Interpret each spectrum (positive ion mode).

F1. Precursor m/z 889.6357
240.1595=100 "C13H22NO3+"
707.5569=64 "C41H75N2O7+"
118.1226=59 "C6H16NO+"
268.1907=44 "C15H26NO3+"
153.1274=40 "C10H17O+"
212.1645=38 "C12H22NO2+"
321.2539=30 "C19H33N2O2+"
708.5605=22
181.1586=19 "C12H21O+"
240.1956=18 "C14H26NO2+"
169.1336=16 "C9H17N2O+"
349.2849=14 "C21H37N2O2+"
171.1380=14 "C10H19O2+"
339.2641=12 "C19H35N2O3+"
626.4615=9 "C35H64NO8+"
491.3842=7 "C29H51N2O4+"
258.1702=7 "C13H24NO4+"
199.1693=6 "C12H23O2+"
269.1936=6
519.4146=6 "C31H55N2O4+"
509.3943=6 "C29H53N2O5+"
241.1628=6
743.5748=5
135.1164=5 "C10H15+"
537.4254=5 "C31H57N2O5+"
Interpretation: C47H89N2O13+; most likely C47H88N2O13 as [M+H]+. No structure assigned. RT 529 s.

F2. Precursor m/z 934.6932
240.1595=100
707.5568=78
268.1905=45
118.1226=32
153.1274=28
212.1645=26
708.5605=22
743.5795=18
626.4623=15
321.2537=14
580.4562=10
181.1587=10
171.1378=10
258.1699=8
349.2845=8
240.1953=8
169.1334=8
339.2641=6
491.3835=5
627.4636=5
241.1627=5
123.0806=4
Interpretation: Fragments with one fitting formula: 169.1334 C9H17N2O+, 153.1274 C10H17O+, 118.1226 C6H16NO+. No confident formula. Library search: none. RT 529 s.

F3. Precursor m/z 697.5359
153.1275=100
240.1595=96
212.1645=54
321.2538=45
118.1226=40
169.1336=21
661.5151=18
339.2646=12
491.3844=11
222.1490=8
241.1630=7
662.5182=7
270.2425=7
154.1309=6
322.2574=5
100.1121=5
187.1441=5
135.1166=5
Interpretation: Losses from the precursor: 2 H2O to 661.5151. Tentative formulas, best first: C39H73N2O8+ (85% of fragment height). If C39H73N2O8+: fragment formulas: 661.5151 C39H69N2O6+, 491.3844 C29H51N2O4+, 339.2646 C19H35N2O3+, 321.2538 C19H33N2O2+, 270.2425 C16H32NO2+, 240.1595 C13H22NO3+, 222.1490 C13H20NO2+, 212.1645 C12H22NO2+, 187.1441 C9H19N2O2+, 169.1336 C9H17N2O+, 153.1275 C10H17O+, 135.1166 C10H15+, 118.1226 C6H16NO+, 100.1121 C6H14N+. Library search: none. RT 538 s.

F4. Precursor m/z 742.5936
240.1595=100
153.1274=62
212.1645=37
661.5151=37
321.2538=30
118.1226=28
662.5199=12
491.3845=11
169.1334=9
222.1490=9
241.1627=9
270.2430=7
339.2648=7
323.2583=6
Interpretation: Fragments with one fitting formula: 169.1334 C9H17N2O+, 153.1274 C10H17O+, 118.1226 C6H16NO+. No confident formula. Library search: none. RT 538 s.

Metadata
Sample origin: Variovorax sp. YR752
Acquired on: Q Exactive
Study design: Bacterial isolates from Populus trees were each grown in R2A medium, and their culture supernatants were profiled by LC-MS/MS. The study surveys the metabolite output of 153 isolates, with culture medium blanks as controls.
Sample metadata: strain: Variovorax sp. YR752; method: C18 reverse phase, positive mode, Q Exactive; extract: methanol-water (1:1); medium: R2A; material: culture supernatant
Study: Populus trees 153 microbial isolates
